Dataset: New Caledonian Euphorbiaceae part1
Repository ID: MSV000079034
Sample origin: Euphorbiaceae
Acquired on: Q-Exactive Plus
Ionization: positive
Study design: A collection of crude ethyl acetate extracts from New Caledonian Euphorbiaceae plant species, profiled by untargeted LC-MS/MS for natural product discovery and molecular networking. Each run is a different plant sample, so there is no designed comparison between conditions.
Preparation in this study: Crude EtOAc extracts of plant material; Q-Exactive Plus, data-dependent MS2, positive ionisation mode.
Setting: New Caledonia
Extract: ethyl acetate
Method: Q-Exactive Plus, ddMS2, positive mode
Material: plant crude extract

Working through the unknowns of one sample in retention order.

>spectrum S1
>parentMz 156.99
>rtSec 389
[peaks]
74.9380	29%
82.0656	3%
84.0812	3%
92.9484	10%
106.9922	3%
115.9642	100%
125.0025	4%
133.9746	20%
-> Likely inorganic or metal-containing ion. Confidence 0.80.

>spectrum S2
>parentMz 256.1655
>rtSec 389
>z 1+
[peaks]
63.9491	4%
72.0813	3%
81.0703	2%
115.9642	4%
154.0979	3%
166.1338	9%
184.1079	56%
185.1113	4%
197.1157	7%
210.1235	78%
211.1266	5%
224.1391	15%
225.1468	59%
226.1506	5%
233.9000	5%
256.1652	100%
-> Low-mass fragments fit 166.1338 C9H16N3+. No confident formula. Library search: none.

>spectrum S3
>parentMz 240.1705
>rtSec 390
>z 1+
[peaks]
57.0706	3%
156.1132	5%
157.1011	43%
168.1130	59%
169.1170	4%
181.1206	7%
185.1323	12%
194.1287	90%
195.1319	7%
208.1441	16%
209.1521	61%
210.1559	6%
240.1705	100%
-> Low-mass fragments fit 168.1130 C8H14N3O+, 156.1132 C7H14N3O+. No confident formula. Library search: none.

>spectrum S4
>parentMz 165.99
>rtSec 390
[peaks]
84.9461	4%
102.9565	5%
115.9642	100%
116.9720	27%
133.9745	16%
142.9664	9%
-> Likely inorganic or metal-containing ion. Confidence 0.80.

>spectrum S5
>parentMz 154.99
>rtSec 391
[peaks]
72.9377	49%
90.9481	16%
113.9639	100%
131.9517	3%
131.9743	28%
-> Likely inorganic or metal-containing ion. Confidence 0.80.

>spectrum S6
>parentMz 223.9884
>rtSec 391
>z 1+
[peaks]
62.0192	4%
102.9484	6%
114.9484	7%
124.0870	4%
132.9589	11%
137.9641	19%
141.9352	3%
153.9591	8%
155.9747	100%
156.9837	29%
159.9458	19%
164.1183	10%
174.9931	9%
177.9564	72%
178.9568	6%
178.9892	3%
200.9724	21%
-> Likely inorganic or metal-containing ion. Confidence 0.80.

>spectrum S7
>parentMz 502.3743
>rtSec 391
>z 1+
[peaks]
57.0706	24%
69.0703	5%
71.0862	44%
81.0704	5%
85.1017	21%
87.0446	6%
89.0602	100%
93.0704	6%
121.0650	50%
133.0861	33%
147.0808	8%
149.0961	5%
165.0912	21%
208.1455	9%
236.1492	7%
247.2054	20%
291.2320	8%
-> Low-mass fragments fit 133.0861 C6H13O3+, 121.0650 C8H9O+, 93.0704 C7H9+, 89.0602 C4H9O2+, 87.0446 C4H7O2+, 85.1017 C6H13+, 81.0704 C6H9+, 71.0862 C5H11+, 57.0706 C4H9+. Possible markers: 133.0861 (polyethylene glycol unit), 89.0602 (polyethylene glycol unit). No confident formula. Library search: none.

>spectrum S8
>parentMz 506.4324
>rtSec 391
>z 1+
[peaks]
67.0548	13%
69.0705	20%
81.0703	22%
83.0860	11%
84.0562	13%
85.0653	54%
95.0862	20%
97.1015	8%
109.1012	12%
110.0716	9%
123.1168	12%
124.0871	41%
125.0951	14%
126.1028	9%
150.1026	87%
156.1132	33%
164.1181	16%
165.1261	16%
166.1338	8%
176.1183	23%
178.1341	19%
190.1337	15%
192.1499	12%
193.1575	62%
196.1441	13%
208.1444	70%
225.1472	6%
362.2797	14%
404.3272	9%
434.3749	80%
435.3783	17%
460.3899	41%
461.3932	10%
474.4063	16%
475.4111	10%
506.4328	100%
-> Low-mass fragments fit 166.1338 C9H16N3+, 164.1181 C9H14N3+, 156.1132 C7H14N3O+, 150.1026 C8H12N3+, 126.1028 C6H12N3+, 124.0871 C6H10N3+, 123.1168 C9H15+, 110.0716 C5H8N3+, 109.1012 C8H13+, 97.1015 C7H13+, 95.0862 C7H11+, 85.0653 C5H9O+, 83.0860 C6H11+, 81.0703 C6H9+, 69.0705 C5H9+, 67.0548 C5H7+. No confident formula. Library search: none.

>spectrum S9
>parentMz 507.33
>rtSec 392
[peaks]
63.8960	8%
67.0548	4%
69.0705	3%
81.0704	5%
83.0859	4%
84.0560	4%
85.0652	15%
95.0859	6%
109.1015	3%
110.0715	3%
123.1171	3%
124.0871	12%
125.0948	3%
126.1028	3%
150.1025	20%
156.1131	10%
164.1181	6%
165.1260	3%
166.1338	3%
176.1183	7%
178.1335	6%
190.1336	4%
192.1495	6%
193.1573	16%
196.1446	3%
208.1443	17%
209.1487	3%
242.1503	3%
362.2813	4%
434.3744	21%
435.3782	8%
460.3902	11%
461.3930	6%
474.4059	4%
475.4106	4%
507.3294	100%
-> Low-mass fragments fit 166.1338 C9H16N3+, 164.1181 C9H14N3+, 156.1131 C7H14N3O+, 150.1025 C8H12N3+, 126.1028 C6H12N3+, 124.0871 C6H10N3+, 123.1171 C9H15+, 110.0715 C5H8N3+, 109.1015 C8H13+, 95.0859 C7H11+, 85.0652 C5H9O+, 83.0859 C6H11+, 81.0704 C6H9+, 69.0705 C5H9+, 67.0548 C5H7+. No confident formula. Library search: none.

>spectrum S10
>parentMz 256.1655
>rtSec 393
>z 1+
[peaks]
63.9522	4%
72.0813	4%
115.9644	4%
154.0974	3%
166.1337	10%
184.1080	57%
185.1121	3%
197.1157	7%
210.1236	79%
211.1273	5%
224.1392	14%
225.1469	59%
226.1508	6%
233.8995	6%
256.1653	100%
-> Low-mass fragments fit 166.1337 C9H16N3+. No confident formula. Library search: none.

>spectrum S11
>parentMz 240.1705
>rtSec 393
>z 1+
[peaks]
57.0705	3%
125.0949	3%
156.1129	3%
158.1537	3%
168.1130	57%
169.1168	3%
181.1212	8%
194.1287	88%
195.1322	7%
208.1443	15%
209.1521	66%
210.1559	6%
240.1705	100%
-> Low-mass fragments fit 168.1130 C8H14N3O+. No confident formula. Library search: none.

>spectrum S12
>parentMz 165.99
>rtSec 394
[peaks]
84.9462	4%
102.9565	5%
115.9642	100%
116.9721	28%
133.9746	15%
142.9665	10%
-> Likely inorganic or metal-containing ion. Confidence 0.80.

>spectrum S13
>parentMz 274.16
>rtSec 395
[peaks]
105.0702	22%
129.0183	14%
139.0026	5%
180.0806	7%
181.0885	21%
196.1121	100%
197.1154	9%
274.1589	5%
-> No confident formula. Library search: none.

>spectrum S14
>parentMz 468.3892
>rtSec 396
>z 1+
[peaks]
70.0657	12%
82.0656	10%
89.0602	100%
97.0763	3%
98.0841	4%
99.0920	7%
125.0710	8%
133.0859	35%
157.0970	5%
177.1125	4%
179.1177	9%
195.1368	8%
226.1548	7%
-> Low-mass fragments fit 125.0710 C6H9N2O+, 99.0920 C5H11N2+, 89.0602 C4H9O2+, 82.0656 C5H8N+, 70.0657 C4H8N+. Possible markers: 89.0602 (polyethylene glycol unit). No confident formula. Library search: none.

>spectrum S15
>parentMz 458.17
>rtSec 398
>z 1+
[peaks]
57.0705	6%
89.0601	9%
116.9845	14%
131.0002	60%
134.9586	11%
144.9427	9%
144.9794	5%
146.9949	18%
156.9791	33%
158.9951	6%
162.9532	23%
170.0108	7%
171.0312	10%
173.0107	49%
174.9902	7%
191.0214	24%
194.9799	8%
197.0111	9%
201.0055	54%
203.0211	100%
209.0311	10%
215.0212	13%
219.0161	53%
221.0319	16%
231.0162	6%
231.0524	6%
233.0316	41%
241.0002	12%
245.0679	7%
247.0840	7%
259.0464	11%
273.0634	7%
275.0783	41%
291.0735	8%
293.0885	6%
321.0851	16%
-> Low-mass fragments fit 89.0601 C4H9O2+, 57.0705 C4H9+. No confident formula. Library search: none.

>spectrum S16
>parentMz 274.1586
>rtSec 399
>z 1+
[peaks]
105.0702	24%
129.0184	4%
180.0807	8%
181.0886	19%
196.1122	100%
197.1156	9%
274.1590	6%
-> Low-mass fragments fit 105.0702 C8H9+. No confident formula. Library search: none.
